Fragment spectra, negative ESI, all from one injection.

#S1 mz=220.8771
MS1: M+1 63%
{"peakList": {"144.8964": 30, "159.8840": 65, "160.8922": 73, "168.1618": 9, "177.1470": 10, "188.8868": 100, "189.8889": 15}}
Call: Reads as inorganic or metal-containing ion. (p = 0.80). It comes off at 771 s. Energy setting: 21.5.

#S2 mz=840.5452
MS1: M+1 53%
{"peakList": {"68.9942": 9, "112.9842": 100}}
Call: Tentative composition C43H77F3NO11-. Another ion of the same compound would help confirm this. It comes off at 776 s. Energy setting: 21.5.

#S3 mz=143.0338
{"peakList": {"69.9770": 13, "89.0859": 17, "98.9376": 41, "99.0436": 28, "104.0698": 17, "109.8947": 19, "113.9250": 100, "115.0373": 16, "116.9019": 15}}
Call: Reads as inorganic or metal-containing ion. This scan alone may not settle the call. (p = 0.78) The spectrum may be mixed. It comes off at 772 s. Energy setting: 21.5.

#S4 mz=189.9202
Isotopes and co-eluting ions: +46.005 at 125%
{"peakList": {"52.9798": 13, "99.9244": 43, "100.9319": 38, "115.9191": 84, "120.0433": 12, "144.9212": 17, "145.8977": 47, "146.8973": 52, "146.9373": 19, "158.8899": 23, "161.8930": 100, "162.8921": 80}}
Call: Reads as inorganic or metal-containing ion. (p = 0.80). It comes off at 763 s. Energy setting: 21.5.

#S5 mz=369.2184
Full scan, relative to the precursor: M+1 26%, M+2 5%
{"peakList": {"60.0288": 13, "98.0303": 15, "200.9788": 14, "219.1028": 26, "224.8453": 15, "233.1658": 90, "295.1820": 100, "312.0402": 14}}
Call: Tentative composition C22H29N2O3-. This scan alone may not settle the call. (p = 0.77). It comes off at 774 s. Energy setting: 21.5.
Peak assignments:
  219.1028: C13H15O3-
  233.1658: C14H21N2O-
  295.1820: C19H23N2O-

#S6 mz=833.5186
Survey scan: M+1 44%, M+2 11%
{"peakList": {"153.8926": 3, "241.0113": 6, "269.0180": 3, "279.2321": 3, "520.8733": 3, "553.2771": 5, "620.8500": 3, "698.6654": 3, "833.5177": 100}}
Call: Likely formula C43H79O13P ([M-H]-, ion C43H78O13P-). Class: Glycerophospholipids. (p = 0.82). It comes off at 773 s. Energy setting: 21.5.
Peak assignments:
  241.0113: C6H10O8P-
  279.2321: C18H31O2-
  553.2771: C25H46O11P-
  833.5177: precursor

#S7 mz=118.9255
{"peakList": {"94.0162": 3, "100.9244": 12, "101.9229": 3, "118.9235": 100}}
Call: Reads as inorganic or metal-containing ion. This scan alone may not settle the call. (p = 0.78) The spectrum may be mixed. It comes off at 765 s. Energy setting: 21.5.

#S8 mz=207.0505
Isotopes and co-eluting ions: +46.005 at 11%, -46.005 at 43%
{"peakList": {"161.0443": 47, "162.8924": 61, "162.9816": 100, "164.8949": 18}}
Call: Reads as inorganic or metal-containing ion. (p = 0.80). It comes off at 768 s. Energy setting: 21.5.

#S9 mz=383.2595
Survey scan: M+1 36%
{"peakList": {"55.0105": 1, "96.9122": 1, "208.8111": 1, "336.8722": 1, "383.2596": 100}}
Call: Tentative composition C25H35O3-. It comes off at 766 s. Energy setting: 21.5.

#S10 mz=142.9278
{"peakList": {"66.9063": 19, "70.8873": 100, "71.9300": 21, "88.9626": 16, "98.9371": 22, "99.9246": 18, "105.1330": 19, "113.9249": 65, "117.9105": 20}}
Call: Reads as inorganic or metal-containing ion. (p = 0.65) The spectrum may be mixed. It comes off at 763 s. Energy setting: 21.5.

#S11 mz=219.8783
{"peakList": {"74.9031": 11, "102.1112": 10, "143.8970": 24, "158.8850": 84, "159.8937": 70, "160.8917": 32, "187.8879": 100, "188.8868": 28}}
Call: Reads as inorganic or metal-containing ion. (p = 0.80). It comes off at 773 s. Energy setting: 21.5.

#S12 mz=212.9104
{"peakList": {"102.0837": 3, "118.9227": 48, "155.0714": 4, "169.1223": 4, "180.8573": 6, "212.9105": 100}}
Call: Reads as inorganic or metal-containing ion. This scan alone may not settle the call. (p = 0.78). It comes off at 766 s. Energy setting: 21.5.

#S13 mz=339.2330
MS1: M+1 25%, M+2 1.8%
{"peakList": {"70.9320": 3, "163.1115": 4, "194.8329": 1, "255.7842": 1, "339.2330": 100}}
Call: Tentative composition C23H31O2-. It comes off at 764 s. Energy setting: 21.5.

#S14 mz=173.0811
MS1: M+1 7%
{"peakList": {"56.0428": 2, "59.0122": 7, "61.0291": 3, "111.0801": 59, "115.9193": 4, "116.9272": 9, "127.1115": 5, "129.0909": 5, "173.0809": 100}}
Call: Reads as inorganic or metal-containing ion. This scan alone may not settle the call. (p = 0.78). It comes off at 768 s. Energy setting: 21.5.

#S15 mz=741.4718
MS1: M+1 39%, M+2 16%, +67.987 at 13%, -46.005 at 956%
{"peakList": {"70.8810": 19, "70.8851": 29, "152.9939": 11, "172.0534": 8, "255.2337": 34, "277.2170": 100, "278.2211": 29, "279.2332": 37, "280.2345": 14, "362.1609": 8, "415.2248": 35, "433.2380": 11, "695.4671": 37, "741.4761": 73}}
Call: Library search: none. Formula: undetermined. Precursor loses CH2O2 to 695.4671. It comes off at 769 s. Energy setting: 21.5.

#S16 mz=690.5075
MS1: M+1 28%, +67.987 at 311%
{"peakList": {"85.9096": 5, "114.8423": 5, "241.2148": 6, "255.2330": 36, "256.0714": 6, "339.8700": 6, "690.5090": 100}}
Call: A weak lead: PE 32:0, C37H74NO8P, [M-H]-. (p = 0.61). It comes off at 765 s. Energy setting: 21.5.
Peak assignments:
  255.2330: C16H31O2-
  690.5090: precursor

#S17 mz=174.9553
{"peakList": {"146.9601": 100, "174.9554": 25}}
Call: Reads as inorganic or metal-containing ion. This scan alone may not settle the call. (p = 0.78). It comes off at 768 s. Energy setting: 21.5.

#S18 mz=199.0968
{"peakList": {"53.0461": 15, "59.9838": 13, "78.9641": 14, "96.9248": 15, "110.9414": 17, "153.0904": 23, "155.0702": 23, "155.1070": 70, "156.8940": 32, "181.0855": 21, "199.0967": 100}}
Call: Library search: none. Formula: undetermined. Precursor loses H2O to 181.0855, CO2 to 155.1070, CH2O2 to 153.0904. It comes off at 765 s. Energy setting: 21.5.

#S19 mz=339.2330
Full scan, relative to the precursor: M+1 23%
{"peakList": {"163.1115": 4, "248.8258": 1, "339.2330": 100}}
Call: [M-H]- of C23H32O2, probably 2,2`-Methylenebis(6-tert-butyl-p-cresol), Cc1cc(Cc2cc(C)cc(C(C)(C)C)c2O)c(O)c(C(C)(C)C)c1. It comes off at 775 s. Energy setting: 21.5.

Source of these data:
Sample origin: Solanum lycopersicum
Instrument: Thermo Q Exactive Plus Orbitrap
Extract: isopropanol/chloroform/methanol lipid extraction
Strain: Moneymaker
Material: roots
Treatment: hypoxia (48 h waterlogging)
Method: C30 reversed phase, negative mode
Sample: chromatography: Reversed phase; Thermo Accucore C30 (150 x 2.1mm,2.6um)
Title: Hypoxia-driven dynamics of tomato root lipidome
